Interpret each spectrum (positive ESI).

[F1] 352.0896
95.0236:6 97.0275:33[C5H5O2+] 112.0487:100[C4H6N3O+] 113.0485:11 123.0535:7[C6H7N2O+] 130.0828:6 145.0524:7 164.8974:8 164.9600:7 170.9877:6 173.0532:5[C6H9N2O4+] 173.0926:5 210.9518:6 212.9870:8 231.0759:5[C10H16O4P+] 231.7358:5 231.9883:7 232.9629:8 249.0049:8[C10H6N2O4P+] 255.9848:8 276.9415:7 277.0362:5 279.0236:5[C9H12O8P+] 290.1088:7 311.0876:7 336.1136:5 349.8398:8 352.0901:11[precursor]
Result: Tentative composition C11H19N3O8P+. Eluted at 1.7 min.
Candidates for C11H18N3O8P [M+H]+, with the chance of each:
- CCOP(=O)(O)OCC1OC(n2ccc(N)nc2=O)C(O)C1O: 21%
- COP(=O)(OC)OCC1OC(n2ccc(N)nc2=O)C(O)C1O: 8%
- CCOC1C(O)C(COP(=O)(O)O)OC1n1ccc(N)nc1=O: 6%
- other: 65%

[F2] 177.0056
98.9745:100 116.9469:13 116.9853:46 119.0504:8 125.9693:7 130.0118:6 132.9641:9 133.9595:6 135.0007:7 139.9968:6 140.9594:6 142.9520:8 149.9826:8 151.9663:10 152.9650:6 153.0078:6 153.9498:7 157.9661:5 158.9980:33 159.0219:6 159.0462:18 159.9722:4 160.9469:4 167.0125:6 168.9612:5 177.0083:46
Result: Likely inorganic or metal-containing ion. Eluted at 1.8 min.

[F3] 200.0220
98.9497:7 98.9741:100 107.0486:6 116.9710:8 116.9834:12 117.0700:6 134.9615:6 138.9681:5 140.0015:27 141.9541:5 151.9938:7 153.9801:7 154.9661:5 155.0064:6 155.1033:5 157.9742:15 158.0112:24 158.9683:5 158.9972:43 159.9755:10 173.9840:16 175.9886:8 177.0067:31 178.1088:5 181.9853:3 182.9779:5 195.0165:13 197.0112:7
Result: Likely calcium adduct ion: CaC6H10NO4+. Eluted at 1.8 min.

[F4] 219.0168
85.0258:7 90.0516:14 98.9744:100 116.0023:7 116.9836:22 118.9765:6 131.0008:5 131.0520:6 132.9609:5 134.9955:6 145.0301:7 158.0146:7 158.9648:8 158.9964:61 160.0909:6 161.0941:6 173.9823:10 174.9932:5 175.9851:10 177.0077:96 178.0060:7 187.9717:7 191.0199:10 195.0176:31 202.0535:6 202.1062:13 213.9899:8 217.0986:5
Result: Likely metal adduct ion. Eluted at 1.8 min.

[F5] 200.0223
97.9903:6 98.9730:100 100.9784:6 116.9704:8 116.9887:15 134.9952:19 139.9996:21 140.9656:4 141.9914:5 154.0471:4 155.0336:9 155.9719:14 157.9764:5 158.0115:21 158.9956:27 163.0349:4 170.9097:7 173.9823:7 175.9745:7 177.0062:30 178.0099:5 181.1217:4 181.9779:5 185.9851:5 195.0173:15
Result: Likely calcium adduct ion: CaC6H10NO4+. Eluted at 1.8 min.

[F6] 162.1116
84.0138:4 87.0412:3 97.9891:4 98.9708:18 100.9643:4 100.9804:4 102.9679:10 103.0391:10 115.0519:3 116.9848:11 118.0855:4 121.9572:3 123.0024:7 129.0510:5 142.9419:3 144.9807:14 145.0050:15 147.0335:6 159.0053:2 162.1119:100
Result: Likely inorganic or metal-containing ion. This scan alone may not settle the call. Eluted at 1.8 min.

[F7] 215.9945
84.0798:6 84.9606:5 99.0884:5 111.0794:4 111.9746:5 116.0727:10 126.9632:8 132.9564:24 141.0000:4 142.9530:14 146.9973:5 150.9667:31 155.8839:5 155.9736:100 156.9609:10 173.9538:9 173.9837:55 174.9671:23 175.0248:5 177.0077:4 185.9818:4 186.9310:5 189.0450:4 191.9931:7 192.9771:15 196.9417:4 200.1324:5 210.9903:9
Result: Likely inorganic or metal-containing ion. This scan alone may not settle the call. Eluted at 1.8 min.

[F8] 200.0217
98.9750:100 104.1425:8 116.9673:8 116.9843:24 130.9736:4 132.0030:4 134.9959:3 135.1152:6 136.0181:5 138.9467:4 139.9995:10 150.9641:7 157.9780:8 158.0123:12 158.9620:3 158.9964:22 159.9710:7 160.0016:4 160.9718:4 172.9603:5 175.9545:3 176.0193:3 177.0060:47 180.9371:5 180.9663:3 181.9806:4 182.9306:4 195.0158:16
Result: Likely calcium adduct ion: CaC6H10NO4+. Eluted at 1.9 min.

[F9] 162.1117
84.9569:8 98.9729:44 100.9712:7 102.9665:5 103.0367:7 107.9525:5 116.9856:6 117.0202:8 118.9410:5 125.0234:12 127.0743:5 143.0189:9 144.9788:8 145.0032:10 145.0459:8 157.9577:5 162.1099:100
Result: Likely inorganic or metal-containing ion. This scan alone may not settle the call. Eluted at 1.7 min.

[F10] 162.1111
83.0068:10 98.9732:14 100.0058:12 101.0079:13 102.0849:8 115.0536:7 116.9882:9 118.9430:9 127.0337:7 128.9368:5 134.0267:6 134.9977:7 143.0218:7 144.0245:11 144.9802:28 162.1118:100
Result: Likely inorganic or metal-containing ion. This scan alone may not settle the call. Eluted at 1.8 min.

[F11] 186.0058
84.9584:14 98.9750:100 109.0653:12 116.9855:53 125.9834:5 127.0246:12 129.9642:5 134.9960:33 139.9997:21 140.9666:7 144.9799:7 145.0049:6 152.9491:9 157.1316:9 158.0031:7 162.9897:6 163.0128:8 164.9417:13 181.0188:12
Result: Likely inorganic or metal-containing ion. Eluted at 1.8 min.

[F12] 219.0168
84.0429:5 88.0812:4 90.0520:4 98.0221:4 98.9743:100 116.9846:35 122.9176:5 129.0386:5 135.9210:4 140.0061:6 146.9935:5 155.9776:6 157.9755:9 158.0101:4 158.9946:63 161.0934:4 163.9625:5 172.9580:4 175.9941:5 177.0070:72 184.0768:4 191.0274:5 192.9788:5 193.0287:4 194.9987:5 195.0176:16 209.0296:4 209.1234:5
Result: Likely metal adduct ion. Eluted at 1.8 min.

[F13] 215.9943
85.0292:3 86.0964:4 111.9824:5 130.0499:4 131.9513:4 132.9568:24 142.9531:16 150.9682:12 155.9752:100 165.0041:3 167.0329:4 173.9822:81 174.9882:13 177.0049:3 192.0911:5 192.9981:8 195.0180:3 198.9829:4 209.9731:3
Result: Likely inorganic or metal-containing ion. Eluted at 1.8 min.

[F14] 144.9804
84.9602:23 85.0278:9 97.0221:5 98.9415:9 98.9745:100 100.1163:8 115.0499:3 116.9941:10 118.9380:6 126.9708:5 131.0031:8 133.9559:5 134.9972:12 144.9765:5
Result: Likely inorganic or metal-containing ion. This scan alone may not settle the call. Eluted at 1.8 min.

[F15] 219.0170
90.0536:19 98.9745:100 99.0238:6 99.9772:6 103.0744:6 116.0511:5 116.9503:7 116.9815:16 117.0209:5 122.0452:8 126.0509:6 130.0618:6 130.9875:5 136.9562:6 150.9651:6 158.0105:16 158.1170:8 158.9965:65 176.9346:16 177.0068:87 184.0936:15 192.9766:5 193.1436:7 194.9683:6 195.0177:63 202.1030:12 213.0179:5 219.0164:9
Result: Likely metal adduct ion. Eluted at 1.8 min.

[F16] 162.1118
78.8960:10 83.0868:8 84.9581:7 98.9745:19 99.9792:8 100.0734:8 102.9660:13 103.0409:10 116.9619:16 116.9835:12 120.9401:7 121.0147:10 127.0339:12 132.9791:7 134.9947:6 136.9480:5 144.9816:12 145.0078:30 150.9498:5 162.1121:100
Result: Likely inorganic or metal-containing ion. This scan alone may not settle the call. Eluted at 1.8 min.

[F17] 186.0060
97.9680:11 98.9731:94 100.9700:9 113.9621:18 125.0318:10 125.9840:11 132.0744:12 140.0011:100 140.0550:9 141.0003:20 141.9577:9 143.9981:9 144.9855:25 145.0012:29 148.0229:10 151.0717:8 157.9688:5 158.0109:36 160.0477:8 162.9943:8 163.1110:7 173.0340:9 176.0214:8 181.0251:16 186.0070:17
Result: Likely calcium adduct ion: CaC6H7N2ONa+. This scan alone may not settle the call. Eluted at 1.7 min.

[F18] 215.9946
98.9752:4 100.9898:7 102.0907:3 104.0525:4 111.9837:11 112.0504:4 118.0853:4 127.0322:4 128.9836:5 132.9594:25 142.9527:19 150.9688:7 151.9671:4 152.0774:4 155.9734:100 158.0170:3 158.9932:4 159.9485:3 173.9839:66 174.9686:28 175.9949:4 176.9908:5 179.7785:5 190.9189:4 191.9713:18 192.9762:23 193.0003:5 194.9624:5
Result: Likely inorganic or metal-containing ion. Eluted at 1.8 min.

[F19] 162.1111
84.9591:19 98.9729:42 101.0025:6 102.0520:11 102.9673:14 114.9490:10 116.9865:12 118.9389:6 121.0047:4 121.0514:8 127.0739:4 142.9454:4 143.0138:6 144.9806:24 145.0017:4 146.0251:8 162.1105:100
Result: Likely inorganic or metal-containing ion. Eluted at 1.8 min.

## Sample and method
Species: Mus musculus
MS platform: maXis
Title: CalTech murine model autism study
